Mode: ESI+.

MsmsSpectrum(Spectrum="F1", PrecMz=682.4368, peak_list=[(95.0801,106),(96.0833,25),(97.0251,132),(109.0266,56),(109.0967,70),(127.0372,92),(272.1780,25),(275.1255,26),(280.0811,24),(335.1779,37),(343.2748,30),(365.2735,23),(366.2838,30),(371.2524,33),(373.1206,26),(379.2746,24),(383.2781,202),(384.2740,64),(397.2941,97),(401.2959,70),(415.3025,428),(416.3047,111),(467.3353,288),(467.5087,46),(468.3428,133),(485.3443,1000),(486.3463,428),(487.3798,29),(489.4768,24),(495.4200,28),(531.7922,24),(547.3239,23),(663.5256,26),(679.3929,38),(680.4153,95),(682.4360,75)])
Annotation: Formula candidates: C35H66NNaO8P+ 0.20. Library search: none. Retention 27.3 min.

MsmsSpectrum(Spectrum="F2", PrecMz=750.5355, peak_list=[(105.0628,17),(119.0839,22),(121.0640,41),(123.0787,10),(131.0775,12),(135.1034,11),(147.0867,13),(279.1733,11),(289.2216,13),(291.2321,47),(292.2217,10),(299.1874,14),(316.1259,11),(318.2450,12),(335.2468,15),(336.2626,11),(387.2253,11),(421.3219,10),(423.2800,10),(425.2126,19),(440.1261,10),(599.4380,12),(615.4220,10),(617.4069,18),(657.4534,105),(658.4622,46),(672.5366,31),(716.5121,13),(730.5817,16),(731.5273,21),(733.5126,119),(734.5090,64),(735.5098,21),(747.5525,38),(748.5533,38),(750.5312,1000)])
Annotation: Formula: undetermined. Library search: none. Retention 27.3 min.

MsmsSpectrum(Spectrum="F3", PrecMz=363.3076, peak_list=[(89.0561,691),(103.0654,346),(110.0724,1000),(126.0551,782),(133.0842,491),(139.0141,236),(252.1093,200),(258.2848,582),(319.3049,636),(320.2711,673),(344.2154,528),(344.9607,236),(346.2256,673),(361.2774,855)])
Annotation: Tentative composition C20H43O5+. This ion alone may not settle the call. Some main peaks are unassigned, so the spectrum may be mixed. Retention 27.4 min.

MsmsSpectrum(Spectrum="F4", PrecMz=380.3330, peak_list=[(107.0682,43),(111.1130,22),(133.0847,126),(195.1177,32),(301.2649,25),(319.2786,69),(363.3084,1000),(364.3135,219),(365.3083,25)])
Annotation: Formula candidates: C24H46NS+ 0.09. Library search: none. Retention 27.5 min.

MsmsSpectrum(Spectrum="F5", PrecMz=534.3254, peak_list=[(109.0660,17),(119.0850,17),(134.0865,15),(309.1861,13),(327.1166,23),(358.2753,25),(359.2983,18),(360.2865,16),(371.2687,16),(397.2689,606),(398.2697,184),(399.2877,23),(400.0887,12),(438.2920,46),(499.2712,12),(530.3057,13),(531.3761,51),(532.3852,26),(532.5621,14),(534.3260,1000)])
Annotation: Formula candidates: C26H48NO10+ 0.17; C33H44NO5+ 0.08. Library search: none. Retention 27.6 min.

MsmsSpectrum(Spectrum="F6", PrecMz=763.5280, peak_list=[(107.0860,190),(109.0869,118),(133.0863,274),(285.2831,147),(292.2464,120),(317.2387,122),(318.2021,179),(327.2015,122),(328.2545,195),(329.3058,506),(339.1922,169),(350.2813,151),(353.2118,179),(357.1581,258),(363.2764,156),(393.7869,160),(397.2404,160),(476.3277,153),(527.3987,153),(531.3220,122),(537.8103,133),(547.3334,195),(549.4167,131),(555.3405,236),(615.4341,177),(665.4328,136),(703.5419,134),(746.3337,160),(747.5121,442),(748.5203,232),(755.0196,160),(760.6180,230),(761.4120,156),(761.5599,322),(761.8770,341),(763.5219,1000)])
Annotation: Fragments with one fitting formula: 107.0860 C8H11+. Formula: undetermined. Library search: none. Retention 28.1 min.

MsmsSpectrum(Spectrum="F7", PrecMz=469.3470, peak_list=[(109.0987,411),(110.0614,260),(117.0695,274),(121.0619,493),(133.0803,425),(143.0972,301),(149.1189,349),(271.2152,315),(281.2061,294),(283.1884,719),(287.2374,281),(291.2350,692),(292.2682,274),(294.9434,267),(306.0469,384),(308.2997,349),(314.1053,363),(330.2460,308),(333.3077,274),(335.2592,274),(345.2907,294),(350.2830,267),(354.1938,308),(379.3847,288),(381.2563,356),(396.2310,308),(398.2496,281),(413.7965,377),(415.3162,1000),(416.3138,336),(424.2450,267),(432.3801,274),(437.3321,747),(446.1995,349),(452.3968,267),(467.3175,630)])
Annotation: Losses from the precursor: 3 H2O to 415.3162. Fragments with one fitting formula: 110.0614 C6H8NO+. Formula: undetermined. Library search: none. Retention 28.4 min.

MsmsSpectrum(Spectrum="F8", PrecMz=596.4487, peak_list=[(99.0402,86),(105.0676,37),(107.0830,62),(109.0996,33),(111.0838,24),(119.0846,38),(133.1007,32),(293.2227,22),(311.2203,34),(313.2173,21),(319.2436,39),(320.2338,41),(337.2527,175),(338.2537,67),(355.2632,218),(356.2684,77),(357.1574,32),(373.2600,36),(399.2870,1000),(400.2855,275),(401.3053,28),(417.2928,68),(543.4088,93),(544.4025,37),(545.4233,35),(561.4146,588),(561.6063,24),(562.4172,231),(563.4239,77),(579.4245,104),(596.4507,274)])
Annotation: Formula: undetermined. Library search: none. Retention 28.6 min.

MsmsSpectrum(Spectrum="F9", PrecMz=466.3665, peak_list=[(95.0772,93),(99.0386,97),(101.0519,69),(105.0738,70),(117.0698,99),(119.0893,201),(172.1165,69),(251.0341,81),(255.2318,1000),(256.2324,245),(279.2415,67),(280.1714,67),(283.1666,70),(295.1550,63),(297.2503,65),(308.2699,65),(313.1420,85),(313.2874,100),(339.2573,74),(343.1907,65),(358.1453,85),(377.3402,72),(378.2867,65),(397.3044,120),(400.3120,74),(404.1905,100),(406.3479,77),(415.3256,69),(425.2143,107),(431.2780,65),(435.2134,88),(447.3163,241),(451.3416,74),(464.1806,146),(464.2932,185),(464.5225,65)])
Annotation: Formula candidates: C31H48NO2+ 0.27. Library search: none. Retention 28.8 min.

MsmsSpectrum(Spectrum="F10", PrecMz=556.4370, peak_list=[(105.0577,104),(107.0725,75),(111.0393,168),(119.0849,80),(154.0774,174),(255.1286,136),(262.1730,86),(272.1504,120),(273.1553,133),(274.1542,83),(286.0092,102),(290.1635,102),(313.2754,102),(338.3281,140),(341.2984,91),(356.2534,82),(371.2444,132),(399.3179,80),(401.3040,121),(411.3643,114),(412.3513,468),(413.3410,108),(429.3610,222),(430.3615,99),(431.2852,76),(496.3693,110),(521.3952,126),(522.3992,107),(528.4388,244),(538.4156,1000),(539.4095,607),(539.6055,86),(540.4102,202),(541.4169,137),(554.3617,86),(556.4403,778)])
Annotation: Losses from the precursor: NH3 to 539.4095, CO to 528.4388, H2O + NH3 to 521.3952. Formula: undetermined. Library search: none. Retention 28.8 min.

MsmsSpectrum(Spectrum="F11", PrecMz=1030.6360, peak_list=[(115.0642,21),(133.1000,18),(145.1039,16),(286.2502,16),(302.1445,19),(351.2106,17),(353.2459,16),(357.1519,37),(389.2195,18),(423.3198,21),(425.3132,17),(429.3060,17),(433.1433,17),(440.2046,19),(485.1665,17),(490.2797,18),(515.3387,19),(521.1985,20),(534.1179,16),(541.3373,16),(559.3632,16),(656.7711,16),(691.3156,20),(697.6550,16),(707.4503,19),(709.4330,18),(718.5631,18),(724.3146,17),(786.4612,43),(787.4763,32),(872.7451,23),(910.3409,17),(917.5710,28),(918.5714,16),(1013.6058,20,"C51H86N6NaO13+ loss of NH3"),(1030.6378,1000,"C51H89N7NaO13+ precursor")])
Annotation: [M+Na]+ of C51H89N7O13; a weak lead is Surfactin A, CC(C)CCCCCCCC1CC(=O)NC(CCC(=O)O)C(=O)NC(CC(C)C)C(=O)NC(CC(C)C)C(=O)NC(C(C)C)C(=O)NC(CC(=O)O)C(=O)NC(CC(C)C)C(=O)NC(CC(C)C)C(=O)O1 or something close to it. This ion alone may not settle the call. Estimated probability 0.69. Retention 28.9 min.

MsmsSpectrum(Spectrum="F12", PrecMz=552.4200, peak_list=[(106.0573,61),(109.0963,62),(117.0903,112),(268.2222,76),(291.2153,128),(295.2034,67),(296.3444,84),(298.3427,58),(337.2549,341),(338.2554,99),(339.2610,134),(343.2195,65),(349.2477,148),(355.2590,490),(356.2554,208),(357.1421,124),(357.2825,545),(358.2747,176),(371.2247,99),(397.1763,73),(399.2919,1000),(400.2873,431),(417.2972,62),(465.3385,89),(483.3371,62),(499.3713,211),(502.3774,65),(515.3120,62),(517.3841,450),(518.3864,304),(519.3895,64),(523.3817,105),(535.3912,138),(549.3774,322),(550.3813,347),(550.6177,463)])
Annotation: Losses from the precursor: NH3 to 535.3912, H2O + NH3 to 517.3841. Formula: undetermined. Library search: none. Retention 29.0 min.

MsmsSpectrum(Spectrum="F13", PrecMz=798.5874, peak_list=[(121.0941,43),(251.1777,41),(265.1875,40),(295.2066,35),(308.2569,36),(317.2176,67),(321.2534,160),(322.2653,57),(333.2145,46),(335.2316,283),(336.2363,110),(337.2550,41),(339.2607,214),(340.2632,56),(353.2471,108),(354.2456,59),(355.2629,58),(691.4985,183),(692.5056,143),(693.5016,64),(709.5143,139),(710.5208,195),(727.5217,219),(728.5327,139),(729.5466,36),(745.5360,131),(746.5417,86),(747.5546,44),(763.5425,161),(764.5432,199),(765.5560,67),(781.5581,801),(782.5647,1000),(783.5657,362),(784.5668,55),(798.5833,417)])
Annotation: Losses from the precursor: NH3 to 781.5581, H2O + NH3 to 763.5425. Formula: undetermined. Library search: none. Retention 29.1 min.

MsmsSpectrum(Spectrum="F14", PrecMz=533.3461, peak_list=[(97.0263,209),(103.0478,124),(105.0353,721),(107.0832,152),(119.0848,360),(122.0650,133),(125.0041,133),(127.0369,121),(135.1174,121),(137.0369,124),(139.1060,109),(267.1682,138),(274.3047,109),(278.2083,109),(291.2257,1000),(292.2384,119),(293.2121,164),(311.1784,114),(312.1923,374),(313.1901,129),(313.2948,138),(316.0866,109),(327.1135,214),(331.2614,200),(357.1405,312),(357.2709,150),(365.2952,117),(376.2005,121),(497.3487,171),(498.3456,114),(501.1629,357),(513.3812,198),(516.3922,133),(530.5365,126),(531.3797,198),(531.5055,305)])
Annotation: Fragments with one fitting formula: 135.1174 C10H15+, 103.0478 C3H7N2O2+. Formula: undetermined. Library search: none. Retention 29.1 min.

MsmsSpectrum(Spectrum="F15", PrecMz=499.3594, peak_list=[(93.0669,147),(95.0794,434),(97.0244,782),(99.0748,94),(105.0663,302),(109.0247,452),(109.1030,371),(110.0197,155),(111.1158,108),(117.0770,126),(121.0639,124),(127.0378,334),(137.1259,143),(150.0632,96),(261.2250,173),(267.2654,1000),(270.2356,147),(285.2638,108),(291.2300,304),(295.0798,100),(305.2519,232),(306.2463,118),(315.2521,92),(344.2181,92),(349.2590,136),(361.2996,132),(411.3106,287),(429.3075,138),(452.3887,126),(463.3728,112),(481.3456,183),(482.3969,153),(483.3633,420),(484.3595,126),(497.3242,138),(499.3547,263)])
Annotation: Losses from the precursor: H2O to 481.3456. Fragments with one fitting formula: 111.1158 C8H15+. Formula: undetermined. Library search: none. Retention 29.2 min.

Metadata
Organism or sample type: Bacteria (unidentified marine isolate)
Instrument: micrOTOF-Q II
Sample metadata: material: bacterial culture extract; method: C18 reverse phase, ESI positive, micrOTOF-Q II; medium: A1 liquid medium; insecticidal activity class: C; extract: ethyl acetate
Study: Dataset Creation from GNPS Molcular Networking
Keywords: Marine, Bacteria
MassIVE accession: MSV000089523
